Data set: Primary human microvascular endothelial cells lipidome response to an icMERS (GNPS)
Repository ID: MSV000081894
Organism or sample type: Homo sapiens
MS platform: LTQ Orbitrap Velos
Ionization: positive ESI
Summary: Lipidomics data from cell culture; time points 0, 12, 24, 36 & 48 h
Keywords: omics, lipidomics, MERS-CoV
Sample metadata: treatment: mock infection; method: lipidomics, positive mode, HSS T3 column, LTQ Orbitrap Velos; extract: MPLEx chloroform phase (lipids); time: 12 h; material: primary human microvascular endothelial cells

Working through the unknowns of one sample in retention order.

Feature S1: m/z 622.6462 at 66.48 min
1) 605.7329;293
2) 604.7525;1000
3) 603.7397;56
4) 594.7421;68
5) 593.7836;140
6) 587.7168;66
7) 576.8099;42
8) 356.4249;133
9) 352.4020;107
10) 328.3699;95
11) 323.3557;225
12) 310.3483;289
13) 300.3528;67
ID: Ion formula probably C41H84NO2+. This scan alone may not settle the call.

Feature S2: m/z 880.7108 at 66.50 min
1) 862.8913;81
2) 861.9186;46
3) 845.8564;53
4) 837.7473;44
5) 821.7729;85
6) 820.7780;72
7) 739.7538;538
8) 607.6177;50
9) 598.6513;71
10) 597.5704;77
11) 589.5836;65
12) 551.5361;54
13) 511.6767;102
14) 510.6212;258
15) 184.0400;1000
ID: Ion formula probably C52H99NO7P+. This scan alone may not settle the call.

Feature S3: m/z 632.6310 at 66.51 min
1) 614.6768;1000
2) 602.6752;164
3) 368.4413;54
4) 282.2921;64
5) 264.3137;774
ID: Reads as inorganic or metal-containing ion. (p = 0.80)

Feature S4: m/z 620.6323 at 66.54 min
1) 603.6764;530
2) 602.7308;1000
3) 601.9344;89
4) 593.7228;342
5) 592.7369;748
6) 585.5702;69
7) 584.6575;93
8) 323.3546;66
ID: Reads as inorganic or metal-containing ion. (p = 0.65)

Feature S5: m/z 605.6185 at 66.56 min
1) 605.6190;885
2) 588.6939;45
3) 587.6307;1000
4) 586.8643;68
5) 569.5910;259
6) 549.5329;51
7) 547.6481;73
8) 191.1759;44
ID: Reads as inorganic or metal-containing ion. (p = 0.65)

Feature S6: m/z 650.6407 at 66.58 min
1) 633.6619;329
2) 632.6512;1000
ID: Ion formula probably C42H84NO3+.

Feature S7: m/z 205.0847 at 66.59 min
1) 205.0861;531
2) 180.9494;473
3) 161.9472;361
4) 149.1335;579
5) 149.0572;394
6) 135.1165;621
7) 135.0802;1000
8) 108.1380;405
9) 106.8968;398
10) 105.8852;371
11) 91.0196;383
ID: Ion formula probably C12H13O3+.

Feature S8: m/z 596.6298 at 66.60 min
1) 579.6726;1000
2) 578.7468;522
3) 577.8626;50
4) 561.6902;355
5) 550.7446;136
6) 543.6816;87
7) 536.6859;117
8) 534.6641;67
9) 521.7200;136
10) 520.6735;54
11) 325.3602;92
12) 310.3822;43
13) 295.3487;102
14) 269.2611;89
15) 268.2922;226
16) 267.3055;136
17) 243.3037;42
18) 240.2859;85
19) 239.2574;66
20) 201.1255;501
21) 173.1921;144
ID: Ion formula probably C39H82NO2+. This scan alone may not settle the call.

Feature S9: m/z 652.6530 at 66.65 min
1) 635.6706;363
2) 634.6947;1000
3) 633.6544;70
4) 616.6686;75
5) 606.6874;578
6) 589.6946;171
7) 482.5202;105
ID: Reads as inorganic or metal-containing ion. (p = 0.65)

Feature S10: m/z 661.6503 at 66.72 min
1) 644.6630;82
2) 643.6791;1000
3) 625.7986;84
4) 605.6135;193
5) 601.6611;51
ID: Reads as inorganic or metal-containing ion. (p = 0.65)

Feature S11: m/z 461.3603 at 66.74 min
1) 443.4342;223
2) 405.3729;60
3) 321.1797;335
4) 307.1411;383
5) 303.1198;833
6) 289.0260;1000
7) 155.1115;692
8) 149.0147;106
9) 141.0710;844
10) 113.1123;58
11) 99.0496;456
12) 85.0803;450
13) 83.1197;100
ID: Composition C29H49O4+; not identified further. This scan alone may not settle the call. Much of the strong signal is not assigned to this ion.

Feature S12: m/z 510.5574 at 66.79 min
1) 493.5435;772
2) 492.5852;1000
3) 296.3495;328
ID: Composition C34H72NO+; not identified further. This scan alone may not settle the call.

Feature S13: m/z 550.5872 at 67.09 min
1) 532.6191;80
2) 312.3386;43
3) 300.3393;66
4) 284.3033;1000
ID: Ion formula probably C37H76NO+. This scan alone may not settle the call.

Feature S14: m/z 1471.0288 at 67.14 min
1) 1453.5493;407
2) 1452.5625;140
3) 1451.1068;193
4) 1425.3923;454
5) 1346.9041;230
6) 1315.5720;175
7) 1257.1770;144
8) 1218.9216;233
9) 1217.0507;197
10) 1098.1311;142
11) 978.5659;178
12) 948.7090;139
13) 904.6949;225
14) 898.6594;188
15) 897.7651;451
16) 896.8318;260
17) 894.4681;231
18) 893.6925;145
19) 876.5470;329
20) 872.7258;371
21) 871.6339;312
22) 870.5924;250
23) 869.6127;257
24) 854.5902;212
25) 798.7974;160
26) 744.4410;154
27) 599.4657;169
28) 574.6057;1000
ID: Ion formula probably C81H150NO17P2+. Much of the strong signal is not assigned to this ion.

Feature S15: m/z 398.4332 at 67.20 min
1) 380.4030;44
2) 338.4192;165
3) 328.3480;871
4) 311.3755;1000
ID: Composition C26H56NO+; not identified further. This scan alone may not settle the call.

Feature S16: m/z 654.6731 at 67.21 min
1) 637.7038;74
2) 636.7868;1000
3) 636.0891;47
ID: Reads as inorganic or metal-containing ion. (p = 0.65)

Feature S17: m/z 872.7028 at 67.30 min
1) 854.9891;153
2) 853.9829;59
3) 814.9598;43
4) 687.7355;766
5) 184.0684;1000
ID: Ion formula probably C50H99NO8P+. This scan alone may not settle the call.

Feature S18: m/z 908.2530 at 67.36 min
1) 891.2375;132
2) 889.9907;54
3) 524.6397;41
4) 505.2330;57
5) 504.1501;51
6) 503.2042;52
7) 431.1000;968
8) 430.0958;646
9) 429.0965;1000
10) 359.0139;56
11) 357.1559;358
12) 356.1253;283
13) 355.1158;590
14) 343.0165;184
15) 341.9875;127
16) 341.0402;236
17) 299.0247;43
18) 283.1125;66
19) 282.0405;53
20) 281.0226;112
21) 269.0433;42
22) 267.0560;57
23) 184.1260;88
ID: Reads as siloxane background ion. This scan alone may not settle the call. (p = 0.93)

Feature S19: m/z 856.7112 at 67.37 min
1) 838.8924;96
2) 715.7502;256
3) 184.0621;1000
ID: Ion formula probably C50H99NO7P+. This scan alone may not settle the call.
